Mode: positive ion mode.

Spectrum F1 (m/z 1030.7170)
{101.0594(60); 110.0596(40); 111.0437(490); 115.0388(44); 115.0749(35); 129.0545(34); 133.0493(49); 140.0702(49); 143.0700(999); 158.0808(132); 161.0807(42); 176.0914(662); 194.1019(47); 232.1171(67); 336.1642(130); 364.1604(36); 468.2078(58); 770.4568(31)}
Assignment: Low-mass fragments fit 158.0808 C7H12NO3+, 143.0700 C7H11O3+. Eluted at 1168 s.

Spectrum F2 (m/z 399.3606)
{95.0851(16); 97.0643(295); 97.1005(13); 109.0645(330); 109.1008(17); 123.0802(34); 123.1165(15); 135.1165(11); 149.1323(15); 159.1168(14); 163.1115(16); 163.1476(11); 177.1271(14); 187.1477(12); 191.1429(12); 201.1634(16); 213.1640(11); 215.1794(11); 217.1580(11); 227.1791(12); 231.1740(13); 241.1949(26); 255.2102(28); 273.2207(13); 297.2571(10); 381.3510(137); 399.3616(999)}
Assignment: Losses from the precursor: H2O to 381.3510. Fragment formulas: 381.3510 C28H45+, 109.0645 C7H9O+, 97.0643 C6H9O+. [M+H]+ of C28H46O; best candidate, uncertain: campest-4-en-3-one, CC(C)C(C)CCC(C)C1CCC2C3CCC4=CC(=O)CCC4(C)C3CCC12C. Estimated probability 0.68. Eluted at 1169 s.
Candidates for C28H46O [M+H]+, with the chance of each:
  campest-4-en-3-one, CC(C)C(C)CCC(C)C1CCC2C3CCC4=CC(=O)CCC4(C)C3CCC12C (0.68)
  CCC(C)CCCC(C)C1CCC2C3CCC4=CC(=O)CCC4(C)C3CCC12C (0.03)
  something else (0.29)

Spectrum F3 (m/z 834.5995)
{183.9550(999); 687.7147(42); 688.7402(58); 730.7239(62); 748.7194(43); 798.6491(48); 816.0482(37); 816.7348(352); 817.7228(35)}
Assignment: Tentative composition C48H85NO8P+. Estimated probability 0.58. Eluted at 1174 s.

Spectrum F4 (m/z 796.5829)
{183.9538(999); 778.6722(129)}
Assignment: Tentative composition C45H83NO8P+. Eluted at 1178 s.

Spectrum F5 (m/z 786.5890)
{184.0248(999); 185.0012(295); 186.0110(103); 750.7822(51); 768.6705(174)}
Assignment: Tentative composition C44H83NO8P+. The selected precursor is its M+2 isotope peak. Eluted at 1180 s.

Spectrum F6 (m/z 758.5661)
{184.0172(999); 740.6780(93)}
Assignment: The ion is C42H81NO8P+. This scan alone may not settle the call. Eluted at 1185 s.

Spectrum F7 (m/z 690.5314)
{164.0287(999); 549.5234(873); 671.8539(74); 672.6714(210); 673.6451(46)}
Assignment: Reads as inorganic or metal-containing ion. Estimated probability 0.65. Eluted at 1185 s.

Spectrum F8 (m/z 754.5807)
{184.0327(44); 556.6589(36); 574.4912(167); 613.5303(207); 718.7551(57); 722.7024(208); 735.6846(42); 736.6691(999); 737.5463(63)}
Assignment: Tentative composition C43H80NO9+. Another ion of the same compound would help confirm this. Much of the strong signal is not assigned to this ion. Eluted at 1191 s.

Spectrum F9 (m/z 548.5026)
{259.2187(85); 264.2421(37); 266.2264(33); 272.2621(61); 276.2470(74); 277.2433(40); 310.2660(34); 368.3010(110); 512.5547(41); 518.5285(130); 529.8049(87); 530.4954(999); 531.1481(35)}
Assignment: The ion is C35H66NO3+. This scan alone may not settle the call. Eluted at 1194 s.

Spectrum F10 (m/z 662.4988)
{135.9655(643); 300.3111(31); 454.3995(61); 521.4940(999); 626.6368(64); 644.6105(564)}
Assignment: Reads as inorganic or metal-containing ion. This scan alone may not settle the call. Estimated probability 0.78. Eluted at 1196 s.

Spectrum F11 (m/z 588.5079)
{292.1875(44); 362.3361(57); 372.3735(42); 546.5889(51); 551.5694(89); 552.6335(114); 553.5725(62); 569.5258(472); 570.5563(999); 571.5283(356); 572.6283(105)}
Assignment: Reads as inorganic or metal-containing ion. Estimated probability 0.65. Eluted at 1198 s.

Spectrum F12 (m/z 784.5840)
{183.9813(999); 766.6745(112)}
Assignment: Tentative composition C44H83NO8P+. Eluted at 1202 s.

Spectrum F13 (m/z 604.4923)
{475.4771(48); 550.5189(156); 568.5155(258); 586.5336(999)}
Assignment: The ion is C37H66NO5+. This scan alone may not settle the call. Much of the strong signal is not assigned to this ion. Eluted at 1202 s.

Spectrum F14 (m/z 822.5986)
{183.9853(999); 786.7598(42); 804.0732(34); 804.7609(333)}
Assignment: Tentative composition C47H85NO8P+. This scan alone may not settle the call. Much of the strong signal is not assigned to this ion. Eluted at 1205 s.

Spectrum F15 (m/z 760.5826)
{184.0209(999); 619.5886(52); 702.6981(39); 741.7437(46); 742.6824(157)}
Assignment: Tentative composition C42H83NO8P+. Eluted at 1206 s.

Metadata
Source given for the study: soil microbial community
Instrument: LTQ Orbitrap Velos Pro
Sample: time: 10 min after wet-up; treatment: rewetting with water to 19% gravimetric water; method: LC-MS/MS positive mode, reversed-phase lipidomics; material: arid grassland soil
Study: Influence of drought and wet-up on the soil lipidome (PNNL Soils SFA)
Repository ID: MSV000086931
